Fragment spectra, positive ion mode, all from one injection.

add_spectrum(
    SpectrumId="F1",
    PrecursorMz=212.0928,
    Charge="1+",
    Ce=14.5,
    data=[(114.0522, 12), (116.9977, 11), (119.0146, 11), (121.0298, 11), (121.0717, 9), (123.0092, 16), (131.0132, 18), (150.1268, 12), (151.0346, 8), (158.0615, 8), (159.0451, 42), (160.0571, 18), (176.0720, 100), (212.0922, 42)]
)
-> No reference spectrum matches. No formula scored well. Neutral losses: 2 H2O to 176.0720, C3H9NO2 to 121.0298. RT = 13.9 min

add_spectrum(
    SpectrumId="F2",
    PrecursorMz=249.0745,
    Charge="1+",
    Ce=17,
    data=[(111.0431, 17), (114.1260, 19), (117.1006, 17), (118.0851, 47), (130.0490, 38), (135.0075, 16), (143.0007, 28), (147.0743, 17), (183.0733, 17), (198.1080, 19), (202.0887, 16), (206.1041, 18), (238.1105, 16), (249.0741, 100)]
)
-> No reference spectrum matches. No formula scored well. By mass alone: 147.0743 C5H11N2O3+, 130.0490 C5H8NO3+, 118.0851 C5H12NO2+, 117.1006 C5H13N2O+. RT = 13.9 min

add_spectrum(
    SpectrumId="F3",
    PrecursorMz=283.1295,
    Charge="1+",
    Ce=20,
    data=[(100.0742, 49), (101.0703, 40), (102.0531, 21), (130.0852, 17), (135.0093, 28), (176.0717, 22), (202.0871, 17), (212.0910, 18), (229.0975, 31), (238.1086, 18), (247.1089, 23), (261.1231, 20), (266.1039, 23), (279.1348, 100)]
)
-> Likely metal adduct ion. Estimated probability 0.54. RT = 13.9 min

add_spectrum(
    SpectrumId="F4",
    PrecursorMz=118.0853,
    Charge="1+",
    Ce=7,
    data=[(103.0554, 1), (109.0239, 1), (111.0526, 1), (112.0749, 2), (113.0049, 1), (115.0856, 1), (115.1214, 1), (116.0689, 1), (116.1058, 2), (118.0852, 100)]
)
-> Composition C5H12NO2+; not identified further. This scan alone may not settle the call. RT = 13.9 min

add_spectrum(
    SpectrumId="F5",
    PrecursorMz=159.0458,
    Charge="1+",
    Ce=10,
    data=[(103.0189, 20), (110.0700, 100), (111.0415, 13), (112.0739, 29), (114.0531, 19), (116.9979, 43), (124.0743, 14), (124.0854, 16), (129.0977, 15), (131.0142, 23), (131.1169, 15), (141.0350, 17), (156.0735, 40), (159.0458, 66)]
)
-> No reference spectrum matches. No formula scored well. Neutral losses: H2O to 141.0350, C2H4 to 131.0142, C3H6 to 116.9979, CH4S to 111.0415. By mass alone: 110.0700 C5H8N3+. Possible markers: 110.0700 (histidine immonium). RT = 14.0 min

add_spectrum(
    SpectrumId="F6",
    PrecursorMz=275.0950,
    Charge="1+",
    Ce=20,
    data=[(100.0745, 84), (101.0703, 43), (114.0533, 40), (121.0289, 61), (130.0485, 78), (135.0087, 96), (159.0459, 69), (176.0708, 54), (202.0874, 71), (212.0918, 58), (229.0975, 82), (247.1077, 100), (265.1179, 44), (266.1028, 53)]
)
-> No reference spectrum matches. No formula scored well. By mass alone: 114.0533 C5H8NO2+. RT = 14.0 min

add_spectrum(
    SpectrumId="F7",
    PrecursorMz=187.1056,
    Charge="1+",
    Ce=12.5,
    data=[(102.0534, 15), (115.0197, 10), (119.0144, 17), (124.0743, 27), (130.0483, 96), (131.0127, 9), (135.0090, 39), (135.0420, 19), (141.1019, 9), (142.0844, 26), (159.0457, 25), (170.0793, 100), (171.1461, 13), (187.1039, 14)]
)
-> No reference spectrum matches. No formula scored well. Neutral losses: NH3 to 170.0793, CH3NO to 142.0844. By mass alone: 141.1019 C7H13N2O+, 130.0483 C5H8NO3+, 102.0534 C4H8NO2+. RT = 14.0 min

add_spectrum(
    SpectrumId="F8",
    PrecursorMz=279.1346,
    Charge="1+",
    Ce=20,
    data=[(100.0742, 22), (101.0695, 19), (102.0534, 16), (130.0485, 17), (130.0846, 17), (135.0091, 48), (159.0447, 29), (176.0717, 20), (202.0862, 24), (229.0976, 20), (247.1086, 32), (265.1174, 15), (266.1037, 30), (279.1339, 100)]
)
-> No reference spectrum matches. No formula scored well. Neutral losses: CH4O to 247.1086. By mass alone: 130.0485 C5H8NO3+, 102.0534 C4H8NO2+, 101.0695 C4H9N2O+. RT = 14.0 min

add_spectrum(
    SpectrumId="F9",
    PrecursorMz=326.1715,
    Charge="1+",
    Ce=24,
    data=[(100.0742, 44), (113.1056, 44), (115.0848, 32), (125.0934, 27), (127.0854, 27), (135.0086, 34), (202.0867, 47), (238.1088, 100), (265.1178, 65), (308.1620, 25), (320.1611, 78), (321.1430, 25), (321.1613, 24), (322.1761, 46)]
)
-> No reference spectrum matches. No formula scored well. Neutral losses: H2O to 308.1620. By mass alone: 115.0848 C5H11N2O+, 113.1056 C6H13N2+. RT = 14.0 min

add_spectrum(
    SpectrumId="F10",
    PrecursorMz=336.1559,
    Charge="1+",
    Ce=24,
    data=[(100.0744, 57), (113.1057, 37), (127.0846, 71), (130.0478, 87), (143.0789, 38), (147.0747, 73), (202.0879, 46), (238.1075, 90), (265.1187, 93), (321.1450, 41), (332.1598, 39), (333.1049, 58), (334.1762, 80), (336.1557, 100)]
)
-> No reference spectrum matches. No formula scored well. By mass alone: 147.0747 C5H11N2O3+, 113.1057 C6H13N2+. RT = 14.0 min

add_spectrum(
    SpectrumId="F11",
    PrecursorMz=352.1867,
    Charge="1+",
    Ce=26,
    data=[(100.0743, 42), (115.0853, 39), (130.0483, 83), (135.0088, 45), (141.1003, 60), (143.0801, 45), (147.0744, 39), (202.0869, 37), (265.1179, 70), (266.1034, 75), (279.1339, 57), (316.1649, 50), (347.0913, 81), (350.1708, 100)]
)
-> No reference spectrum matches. No formula scored well. Neutral losses: 2 H2O to 316.1649. By mass alone: 147.0744 C5H11N2O3+, 143.0801 C6H11N2O2+, 130.0483 C5H8NO3+, 115.0853 C5H11N2O+. RT = 14.0 min

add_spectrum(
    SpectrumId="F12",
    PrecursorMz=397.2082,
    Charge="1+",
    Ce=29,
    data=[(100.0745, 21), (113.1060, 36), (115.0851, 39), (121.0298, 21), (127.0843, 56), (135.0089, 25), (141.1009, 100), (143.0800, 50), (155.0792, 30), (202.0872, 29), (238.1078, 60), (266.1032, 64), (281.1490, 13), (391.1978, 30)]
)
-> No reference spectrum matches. No formula scored well. By mass alone: 143.0800 C6H11N2O2+, 115.0851 C5H11N2O+, 113.1060 C6H13N2+. RT = 14.0 min

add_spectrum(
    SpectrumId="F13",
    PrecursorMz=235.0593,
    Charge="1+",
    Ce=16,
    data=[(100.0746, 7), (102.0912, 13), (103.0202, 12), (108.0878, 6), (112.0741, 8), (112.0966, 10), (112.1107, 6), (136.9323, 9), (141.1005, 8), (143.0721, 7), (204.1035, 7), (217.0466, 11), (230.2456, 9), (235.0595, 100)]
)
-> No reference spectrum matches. No formula scored well. By mass alone: 102.0912 C5H12NO+. RT = 14.1 min

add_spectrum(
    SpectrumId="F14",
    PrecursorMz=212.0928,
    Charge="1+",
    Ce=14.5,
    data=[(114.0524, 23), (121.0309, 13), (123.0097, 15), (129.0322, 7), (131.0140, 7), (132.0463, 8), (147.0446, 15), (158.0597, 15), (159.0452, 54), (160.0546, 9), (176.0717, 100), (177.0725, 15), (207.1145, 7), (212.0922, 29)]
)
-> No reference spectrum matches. Tentative formulas, best first: C7H18NO4S+ 0.25. Neutral losses: 2 H2O to 176.0717, C3H9NO2 to 121.0309. RT = 14.1 min

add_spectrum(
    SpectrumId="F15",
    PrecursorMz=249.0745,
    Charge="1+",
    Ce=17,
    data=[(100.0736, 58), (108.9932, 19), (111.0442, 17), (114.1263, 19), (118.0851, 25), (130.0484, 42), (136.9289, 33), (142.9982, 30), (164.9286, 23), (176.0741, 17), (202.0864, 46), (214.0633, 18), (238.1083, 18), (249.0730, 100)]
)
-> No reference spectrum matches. No formula scored well. By mass alone: 130.0484 C5H8NO3+, 118.0851 C5H12NO2+. RT = 14.1 min

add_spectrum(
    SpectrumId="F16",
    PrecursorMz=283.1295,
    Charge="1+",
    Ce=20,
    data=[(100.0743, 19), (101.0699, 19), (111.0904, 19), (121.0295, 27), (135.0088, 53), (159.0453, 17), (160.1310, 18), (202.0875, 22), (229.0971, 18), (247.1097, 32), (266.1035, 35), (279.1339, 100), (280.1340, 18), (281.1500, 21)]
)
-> Likely metal adduct ion. Estimated probability 0.54. RT = 14.1 min

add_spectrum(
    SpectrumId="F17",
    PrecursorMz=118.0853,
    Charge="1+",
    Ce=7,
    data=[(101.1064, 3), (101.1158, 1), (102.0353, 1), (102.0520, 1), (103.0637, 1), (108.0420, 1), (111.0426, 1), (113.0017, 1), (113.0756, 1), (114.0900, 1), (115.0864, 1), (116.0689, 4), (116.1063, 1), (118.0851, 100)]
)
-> Composition C5H12NO2+; not identified further. RT = 14.1 min

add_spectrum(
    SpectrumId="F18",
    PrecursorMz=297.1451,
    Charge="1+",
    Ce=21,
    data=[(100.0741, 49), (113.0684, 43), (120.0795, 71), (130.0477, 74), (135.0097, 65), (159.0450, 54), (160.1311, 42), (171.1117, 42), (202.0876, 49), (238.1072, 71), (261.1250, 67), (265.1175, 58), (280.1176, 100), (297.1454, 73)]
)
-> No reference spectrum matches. No formula scored well. Neutral losses: NH3 to 280.1176, 2 H2O to 261.1250. By mass alone: 120.0795 C8H10N+. Possible markers: 120.0795 (phenylalanine immonium). RT = 14.1 min

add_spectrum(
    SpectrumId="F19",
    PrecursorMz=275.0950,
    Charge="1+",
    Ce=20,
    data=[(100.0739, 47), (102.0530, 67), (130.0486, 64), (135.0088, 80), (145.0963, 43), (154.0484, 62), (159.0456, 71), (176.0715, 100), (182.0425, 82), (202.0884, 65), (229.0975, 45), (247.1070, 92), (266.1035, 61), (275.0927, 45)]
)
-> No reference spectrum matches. No formula scored well. RT = 14.1 min

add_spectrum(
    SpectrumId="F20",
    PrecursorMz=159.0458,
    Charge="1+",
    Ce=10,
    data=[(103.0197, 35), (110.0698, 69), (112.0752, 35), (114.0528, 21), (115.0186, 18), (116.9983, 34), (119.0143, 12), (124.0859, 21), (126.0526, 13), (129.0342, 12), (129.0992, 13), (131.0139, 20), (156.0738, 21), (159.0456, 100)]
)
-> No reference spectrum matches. No formula scored well. Neutral losses: C2H4 to 131.0139, CH2O to 129.0342, C3H6 to 116.9983. By mass alone: 112.0752 C6H10NO+, 110.0698 C5H8N3+. Possible markers: 110.0698 (histidine immonium). RT = 14.1 min

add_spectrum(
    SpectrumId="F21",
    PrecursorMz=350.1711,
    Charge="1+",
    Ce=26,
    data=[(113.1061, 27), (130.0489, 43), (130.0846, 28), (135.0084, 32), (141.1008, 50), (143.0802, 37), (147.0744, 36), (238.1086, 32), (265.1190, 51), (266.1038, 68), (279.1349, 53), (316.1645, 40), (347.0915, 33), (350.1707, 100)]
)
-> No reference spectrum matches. No formula scored well. By mass alone: 147.0744 C5H11N2O3+, 143.0802 C6H11N2O2+, 130.0489 C5H8NO3+, 113.1061 C6H13N2+. RT = 14.1 min

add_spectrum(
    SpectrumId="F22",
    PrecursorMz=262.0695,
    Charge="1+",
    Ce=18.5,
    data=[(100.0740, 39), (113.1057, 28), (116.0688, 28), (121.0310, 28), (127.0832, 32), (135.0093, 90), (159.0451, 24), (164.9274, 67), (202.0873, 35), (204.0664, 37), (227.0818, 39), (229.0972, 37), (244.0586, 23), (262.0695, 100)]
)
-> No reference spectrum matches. No formula scored well. Neutral losses: H2O to 244.0586. By mass alone: 113.1057 C6H13N2+. RT = 14.1 min

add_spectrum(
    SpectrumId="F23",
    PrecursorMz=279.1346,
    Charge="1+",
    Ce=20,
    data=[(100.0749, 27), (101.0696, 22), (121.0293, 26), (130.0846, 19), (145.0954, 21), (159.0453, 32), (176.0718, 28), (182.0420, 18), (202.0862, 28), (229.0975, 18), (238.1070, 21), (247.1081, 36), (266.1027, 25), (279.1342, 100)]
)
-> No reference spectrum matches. Tentative formulas, best first: C11H23N2O4S+ 0.09. Neutral losses: CH4O to 247.1081. By mass alone: 145.0954 C6H13N2O2+, 101.0696 C4H9N2O+. RT = 14.2 min

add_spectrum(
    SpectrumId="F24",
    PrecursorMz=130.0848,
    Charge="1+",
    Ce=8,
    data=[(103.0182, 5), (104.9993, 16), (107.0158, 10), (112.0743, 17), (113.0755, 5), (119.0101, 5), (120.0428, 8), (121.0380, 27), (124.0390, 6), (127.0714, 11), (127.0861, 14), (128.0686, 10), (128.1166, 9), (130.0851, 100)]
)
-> Best ion formula, uncertain: C6H12NO2+. RT = 14.2 min

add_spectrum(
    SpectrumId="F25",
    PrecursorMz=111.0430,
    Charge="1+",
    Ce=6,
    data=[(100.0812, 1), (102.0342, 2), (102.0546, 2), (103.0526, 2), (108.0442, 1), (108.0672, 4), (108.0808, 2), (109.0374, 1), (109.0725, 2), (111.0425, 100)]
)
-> Best ion formula, uncertain: C6H7O2+. May be an in-source fragment. RT = 14.2 min

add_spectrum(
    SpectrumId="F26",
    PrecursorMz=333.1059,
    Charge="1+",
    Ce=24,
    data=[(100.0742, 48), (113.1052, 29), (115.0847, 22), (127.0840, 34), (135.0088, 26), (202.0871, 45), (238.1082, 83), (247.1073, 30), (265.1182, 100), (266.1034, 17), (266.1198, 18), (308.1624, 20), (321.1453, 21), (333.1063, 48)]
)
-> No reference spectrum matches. No formula scored well. RT = 14.2 min

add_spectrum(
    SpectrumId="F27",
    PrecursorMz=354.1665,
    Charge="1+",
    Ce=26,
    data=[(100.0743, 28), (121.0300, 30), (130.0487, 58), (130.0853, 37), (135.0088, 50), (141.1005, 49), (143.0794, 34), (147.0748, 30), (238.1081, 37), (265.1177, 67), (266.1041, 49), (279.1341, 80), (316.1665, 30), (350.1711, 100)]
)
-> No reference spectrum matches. No formula scored well. Neutral losses: C2H5NO2 to 279.1341. By mass alone: 147.0748 C5H11N2O3+, 130.0487 C5H8NO3+. RT = 14.2 min

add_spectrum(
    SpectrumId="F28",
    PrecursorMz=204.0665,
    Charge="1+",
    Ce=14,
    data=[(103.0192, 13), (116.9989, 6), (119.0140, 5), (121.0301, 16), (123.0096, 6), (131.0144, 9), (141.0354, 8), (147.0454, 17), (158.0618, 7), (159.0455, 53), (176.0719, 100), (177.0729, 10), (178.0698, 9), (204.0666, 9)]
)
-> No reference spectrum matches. Tentative formulas, best first: C8H14NO3S+ 0.81. If C8H14NO3S+: peaks explained: 176.0719 C7H14NO2S+, 159.0455 C7H11O2S+, 158.0618 C7H12NOS+, 147.0454 C6H11O2S+, 141.0354 C7H9OS+, 131.0144 C5H7O2S+, 123.0096 C3H7O3S+, 121.0301 C4H9O2S+, 116.9989 C4H5O2S+. Neutral losses: CO to 176.0719, CH3NO to 159.0455. RT = 14.2 min

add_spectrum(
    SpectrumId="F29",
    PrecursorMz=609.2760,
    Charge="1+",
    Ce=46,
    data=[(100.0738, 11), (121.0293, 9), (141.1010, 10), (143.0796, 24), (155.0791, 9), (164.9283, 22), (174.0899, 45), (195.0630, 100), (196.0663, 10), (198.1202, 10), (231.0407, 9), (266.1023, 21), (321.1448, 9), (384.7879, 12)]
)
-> [M+H]+ of C33H40N2O9; best candidate, uncertain: Reserpine, COC(=O)C1C2CC3c4[nH]c5cc(OC)ccc5c4CCN3CC2CC(OC(=O)c2cc(OC)c(OC)c(OC)c2)C1OC. Estimated probability 0.62. RT = 14.2 min.
Annotated peaks: 141.1010 = C7H13N2O+ | 143.0796 = C6H11N2O2+ | 174.0899 = C11H12NO+ | 195.0630 = C10H11O4+ | 266.1023 = C16H14N2O2+• | 321.1448 = C21H21O3+
Candidates for C33H40N2O9 [M+H]+, with the chance of each: Reserpine, COC(=O)C1C2CC3c4[nH]c5cc(OC)ccc5c4CCN3CC2CC(OC(=O)c2cc(OC)c(OC)c(OC)c2)C1OC 62% | Methoserpidine, COC(=O)C1C2CC3c4[nH]c5ccc(OC)cc5c4CCN3CC2CC(OC(=O)c2cc(OC)c(OC)c(OC)c2)C1OC 12% | other 26%

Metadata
Source: Homo sapiens
Instrument: Agilent 6550 QTOF
Run details: method: HILIC positive mode; material: follicular fluid; clinical group: unexplained infertility; sample source: Follicular fluid; fertility status: UI
Dataset: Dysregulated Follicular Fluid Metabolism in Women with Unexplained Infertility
